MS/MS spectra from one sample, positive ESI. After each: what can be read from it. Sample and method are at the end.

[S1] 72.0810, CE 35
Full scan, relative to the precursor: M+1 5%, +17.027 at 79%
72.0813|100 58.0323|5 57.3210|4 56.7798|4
Composition C4H10N+; not identified further. Possibly formed in the source. Retention 9.0 min.

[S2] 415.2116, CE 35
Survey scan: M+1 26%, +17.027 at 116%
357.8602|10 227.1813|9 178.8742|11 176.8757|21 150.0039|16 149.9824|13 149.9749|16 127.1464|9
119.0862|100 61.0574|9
Tentative composition C24H31O6+. Estimated probability 0.75. Retention 8.8 min.
Ranked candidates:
Schizandrin, COc1cc2c(c(OC)c1OC)-c1c(cc(OC)c(OC)c1OC)CC(C)(O)C(C)C2 as [M+H-H2O]+ (0.37)
Dimethyldibenzylidene sorbitol, Cc1ccc(C2OC3COC(c4ccc(C)c(C)c4)OC3C(C(O)CO)O2)cc1C as [M+H]+ (0.06)
CCc1ccc(C2OC3COC(c4ccc(CC)cc4)OC3C(C(O)CO)O2)cc1 as [M+H]+ (0.04)
not listed (0.53)
Peaks:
119.0862: C9H11+
227.1813: C17H23+

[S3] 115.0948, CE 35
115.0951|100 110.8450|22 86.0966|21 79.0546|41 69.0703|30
Tentatively Caprolactam, OC1=NCCCCC1 (C6H11NO, [M+H]+). What was isolated is the M+1 isotope of that ion. Estimated probability 0.68. The spectrum may be mixed. Retention 8.8 min.

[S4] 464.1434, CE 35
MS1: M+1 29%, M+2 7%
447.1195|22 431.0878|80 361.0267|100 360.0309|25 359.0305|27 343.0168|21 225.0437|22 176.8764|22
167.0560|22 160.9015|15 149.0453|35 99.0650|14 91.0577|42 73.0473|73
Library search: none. Formula: undetermined. Losses from the precursor: NH3 to 447.1195. Retention 9.0 min.

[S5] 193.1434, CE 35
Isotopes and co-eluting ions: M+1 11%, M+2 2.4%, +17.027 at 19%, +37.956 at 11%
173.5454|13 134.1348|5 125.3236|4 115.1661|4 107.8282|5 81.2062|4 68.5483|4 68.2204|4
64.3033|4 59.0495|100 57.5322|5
C9H21O4+; most likely C9H20O4 as [M+H]+. No structure assigned. Class: Organooxygen compounds. This scan alone may not settle the call. Estimated probability 0.91. Retention 8.9 min.
Ranked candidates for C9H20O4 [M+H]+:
2-[2-(2-hydroxypropoxy)propoxy]propan-1-ol, CC(O)COC(C)COC(C)CO (0.11)
3-[3-(3-hydroxypropoxy)propoxy]propan-1-ol, OCCCOCCCOCCCO (0.07)
1-[2-(2-hydroxypropoxy)propoxy]propan-2-ol, CC(O)COCC(C)OCC(C)O (0.03)
not listed (0.79)
Peaks:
59.0495: C3H7O+

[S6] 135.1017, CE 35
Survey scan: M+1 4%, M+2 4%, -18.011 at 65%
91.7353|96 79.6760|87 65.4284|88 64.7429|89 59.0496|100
Composition C6H15O3+; not identified further. This scan alone may not settle the call. Some main peaks are unassigned, so the spectrum may be mixed. Retention 8.8 min.

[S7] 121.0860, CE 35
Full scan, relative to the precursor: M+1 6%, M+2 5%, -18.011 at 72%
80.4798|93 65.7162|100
Tentative composition C5H13O3+. This scan alone may not settle the call. Some main peaks are unassigned, so the spectrum may be mixed. Retention 8.9 min.

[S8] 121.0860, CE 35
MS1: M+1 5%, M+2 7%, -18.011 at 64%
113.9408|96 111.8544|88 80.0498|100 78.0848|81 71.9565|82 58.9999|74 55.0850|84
C5H13O3+; most likely C5H12O3 as [M+H]+. No structure assigned. Some main peaks are unassigned, so the spectrum may be mixed. Retention 9.0 min.

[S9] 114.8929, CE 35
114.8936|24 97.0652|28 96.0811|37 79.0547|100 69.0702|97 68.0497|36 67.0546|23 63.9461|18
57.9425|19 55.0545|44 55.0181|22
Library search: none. Formula: undetermined. The spectrum may be mixed. Retention 9.0 min.

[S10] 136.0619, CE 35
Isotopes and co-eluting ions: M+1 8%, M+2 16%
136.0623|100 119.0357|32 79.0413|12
Composition C5H6N5+; not identified further. Class: Imidazopyrimidines. This scan alone may not settle the call. Estimated probability 0.96. Retention 8.9 min.
Peaks:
119.0357: C5H3N4+
136.0623: precursor

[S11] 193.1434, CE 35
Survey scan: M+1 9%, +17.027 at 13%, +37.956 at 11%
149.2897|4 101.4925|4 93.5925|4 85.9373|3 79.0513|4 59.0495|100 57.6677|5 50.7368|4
Composition C9H21O4+; not identified further. Estimated probability 0.97. Retention 9.0 min.
Peaks:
59.0495: C3H7O+

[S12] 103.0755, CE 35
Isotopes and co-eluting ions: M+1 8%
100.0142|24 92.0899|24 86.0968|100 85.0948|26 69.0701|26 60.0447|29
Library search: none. Formula: undetermined. Retention 8.9 min.

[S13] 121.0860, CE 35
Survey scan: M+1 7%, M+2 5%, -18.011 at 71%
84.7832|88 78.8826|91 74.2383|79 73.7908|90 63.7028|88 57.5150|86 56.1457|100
Tentative composition C5H13O3+. This scan alone may not settle the call. Some main peaks are unassigned, so the spectrum may be mixed. Retention 8.8 min.

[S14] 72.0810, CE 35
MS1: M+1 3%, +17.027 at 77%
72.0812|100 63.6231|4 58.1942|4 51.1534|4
Tentative composition C4H10N+. This ion alone may not settle the call. Retention 8.9 min.

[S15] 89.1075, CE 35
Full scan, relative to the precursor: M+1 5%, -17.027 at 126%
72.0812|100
C4H13N2+; most likely C4H12N2 as [M+H]+. No structure assigned. Class: Organonitrogen compounds. This scan alone may not settle the call. Estimated probability 0.78. Retention 9.0 min.
Ranked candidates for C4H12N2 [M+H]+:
Putrescine, NCCCCN (0.33)
N-Ethylethylenediamine, CCNCCN (0.05)
not listed (0.62)
Peaks:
72.0812: C4H10N+

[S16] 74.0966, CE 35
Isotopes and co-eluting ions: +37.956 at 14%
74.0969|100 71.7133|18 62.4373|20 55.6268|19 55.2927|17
Composition C4H12N+; not identified further. This scan alone may not settle the call. Retention 8.9 min.

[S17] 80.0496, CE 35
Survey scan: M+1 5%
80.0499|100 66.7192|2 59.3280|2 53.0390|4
Composition C5H6N+; not identified further. This scan alone may not settle the call. Retention 8.9 min.

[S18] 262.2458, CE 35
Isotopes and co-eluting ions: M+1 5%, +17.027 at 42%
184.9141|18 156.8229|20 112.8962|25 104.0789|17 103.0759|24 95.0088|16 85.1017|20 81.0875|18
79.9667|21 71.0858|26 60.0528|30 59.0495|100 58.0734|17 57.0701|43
C15H33O3+; most likely C15H32O3 as [M+H]+. No structure assigned. Class: Organooxygen compounds. What was isolated is the M+1 isotope of that ion. Estimated probability 0.90. Retention 9.0 min.

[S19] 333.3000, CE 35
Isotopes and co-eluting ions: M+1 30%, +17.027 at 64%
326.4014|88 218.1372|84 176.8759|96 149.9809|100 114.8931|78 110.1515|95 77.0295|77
Composition C19H41O4+; not identified further. This scan alone may not settle the call. Some main peaks are unassigned, so the spectrum may be mixed. Retention 9.0 min.

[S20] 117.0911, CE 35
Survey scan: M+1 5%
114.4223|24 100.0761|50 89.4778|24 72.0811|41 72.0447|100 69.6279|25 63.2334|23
Tentative composition C6H13O2+. Possibly formed in the source. Some main peaks are unassigned, so the spectrum may be mixed. Retention 8.9 min.

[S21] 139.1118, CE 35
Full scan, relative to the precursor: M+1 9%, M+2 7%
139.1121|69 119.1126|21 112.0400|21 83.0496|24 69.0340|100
Tentatively Isophorone, CC1=CC(=O)CC(C)(C)C1 or a related isomer (C9H14O, [M+H]+). Estimated probability 0.53. Retention 8.9 min.
Ranked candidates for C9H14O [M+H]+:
Isophorone, CC1=CC(=O)CC(C)(C)C1 (0.48)
3,5,6-trimethylcyclohex-2-en-1-one, CC1=CC(=O)C(C)C(C)C1 (0.06)
not listed (0.46)
Peaks:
69.0340: C4H5O+
83.0496: C5H7O+
139.1121: precursor

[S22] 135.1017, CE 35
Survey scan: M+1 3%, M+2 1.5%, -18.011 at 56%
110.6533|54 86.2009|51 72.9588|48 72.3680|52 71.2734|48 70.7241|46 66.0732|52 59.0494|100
C6H15O3+; most likely C6H14O3 as [M+H]+. No structure assigned. Some main peaks are unassigned, so the spectrum may be mixed. Retention 9.0 min.

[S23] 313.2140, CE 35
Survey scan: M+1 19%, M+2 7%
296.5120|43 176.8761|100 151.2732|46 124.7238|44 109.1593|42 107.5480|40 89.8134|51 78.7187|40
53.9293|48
Composition C16H34KO3+; not identified further. This ion alone may not settle the call. Some main peaks are unassigned, so the spectrum may be mixed. Retention 8.9 min.

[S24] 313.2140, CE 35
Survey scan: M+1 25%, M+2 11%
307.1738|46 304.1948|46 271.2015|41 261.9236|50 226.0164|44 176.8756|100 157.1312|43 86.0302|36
Composition C16H34KO3+; not identified further. This ion alone may not settle the call. Some main peaks are unassigned, so the spectrum may be mixed. Retention 8.8 min.

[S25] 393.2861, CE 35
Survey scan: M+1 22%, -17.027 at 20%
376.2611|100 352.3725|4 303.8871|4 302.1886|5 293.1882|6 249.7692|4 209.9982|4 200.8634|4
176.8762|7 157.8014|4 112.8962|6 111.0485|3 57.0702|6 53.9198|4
Tentative composition C21H37N4O3+. This scan alone may not settle the call. Estimated probability 0.85. Retention 8.8 min.
Peaks:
57.0702: C4H9+
293.1882: C16H25N2O3+
376.2611: C21H34N3O3+

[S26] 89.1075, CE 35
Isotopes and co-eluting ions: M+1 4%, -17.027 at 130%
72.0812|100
Likely Putrescine, NCCCCN (C4H12N2, [M+H]+). Class: Organonitrogen compounds. Estimated probability 0.76. Retention 8.9 min.
Ranked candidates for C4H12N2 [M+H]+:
Putrescine, NCCCCN (0.76)
not listed (0.24)
Peaks:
72.0812: C4H10N+

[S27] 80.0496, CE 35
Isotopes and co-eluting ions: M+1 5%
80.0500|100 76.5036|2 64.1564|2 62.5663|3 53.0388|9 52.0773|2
Composition C5H6N+; not identified further. This scan alone may not settle the call. Estimated probability 0.98. Retention 9.0 min.
Peaks:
53.0388: C4H5+
80.0500: precursor

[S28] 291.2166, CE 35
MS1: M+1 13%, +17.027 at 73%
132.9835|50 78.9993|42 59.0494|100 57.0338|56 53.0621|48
Tentative composition C15H31O5+. Estimated probability 0.89. Retention 8.8 min.
Peaks:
57.0338: C3H5O+
59.0494: C3H7O+

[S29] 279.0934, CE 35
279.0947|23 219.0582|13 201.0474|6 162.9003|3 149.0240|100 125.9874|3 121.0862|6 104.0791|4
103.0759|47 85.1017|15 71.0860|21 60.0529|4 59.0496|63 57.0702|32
Tentative composition C18H16OP+. Some main peaks are unassigned, so the spectrum may be mixed. The spectrum may be mixed. Retention 8.9 min.

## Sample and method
Source: Vibrio cholerae
Mass spectrometer: Thermo Fusion Orbitrap
Sample: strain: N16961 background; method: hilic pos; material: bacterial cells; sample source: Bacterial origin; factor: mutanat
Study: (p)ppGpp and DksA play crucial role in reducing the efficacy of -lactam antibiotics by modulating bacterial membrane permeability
